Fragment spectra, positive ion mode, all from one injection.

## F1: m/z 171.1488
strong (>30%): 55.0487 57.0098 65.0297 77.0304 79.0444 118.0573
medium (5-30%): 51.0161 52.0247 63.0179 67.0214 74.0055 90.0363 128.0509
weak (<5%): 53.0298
Best ion formula, uncertain: C9H19N2O+. This scan alone may not settle the call. Some main peaks are unassigned, so the spectrum may be mixed. Elutes at 1.6 min.

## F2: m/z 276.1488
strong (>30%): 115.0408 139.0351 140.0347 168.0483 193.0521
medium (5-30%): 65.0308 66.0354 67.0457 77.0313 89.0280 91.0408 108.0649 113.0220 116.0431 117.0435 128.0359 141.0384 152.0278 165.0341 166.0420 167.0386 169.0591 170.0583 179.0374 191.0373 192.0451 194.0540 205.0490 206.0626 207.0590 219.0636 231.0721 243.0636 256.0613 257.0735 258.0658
Best ion formula, uncertain: C18H18N3+. This ion alone may not settle the call. Some main peaks are unassigned, so the spectrum may be mixed. Elutes at 1.6 min.

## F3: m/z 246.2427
strong (>30%): 53.0370 [C4H5+] 54.0338 [C3H4N+] 55.0426 56.0463 57.0688 [C4H9+] 70.0658 [C4H8N+] 74.0588 [C3H8NO+] 75.0226 140.0488
medium (5-30%): 217.0607
weak (<5%): 191.0649
Best ion formula, uncertain: C14H32NO2+. Estimated probability 0.63. Elutes at 1.7 min.
Possible structures for C14H28O2 [M+NH4]+ (probability): Ethyl dodecanoate, CCCCCCCCCCCC(=O)OCC (0.08) | 5-methylhexyl heptanoate, CCCCCCC(=O)OCCCCC(C)C (0.06) | Hexyl octanoate, CCCCCCCC(=O)OCCCCCC (0.03) | none of these (0.83)

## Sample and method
Organism: Antarctic bacteria
Mass spectrometer: Agilent QTOF
Preparation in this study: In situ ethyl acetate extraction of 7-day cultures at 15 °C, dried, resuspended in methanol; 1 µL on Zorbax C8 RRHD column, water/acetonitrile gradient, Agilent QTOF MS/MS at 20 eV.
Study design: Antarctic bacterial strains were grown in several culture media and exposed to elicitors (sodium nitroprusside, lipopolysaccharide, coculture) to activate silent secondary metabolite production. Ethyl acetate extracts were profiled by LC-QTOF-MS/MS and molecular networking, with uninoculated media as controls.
Medium: IMA
Treatment: lipopolysaccharide (LPS)
Study: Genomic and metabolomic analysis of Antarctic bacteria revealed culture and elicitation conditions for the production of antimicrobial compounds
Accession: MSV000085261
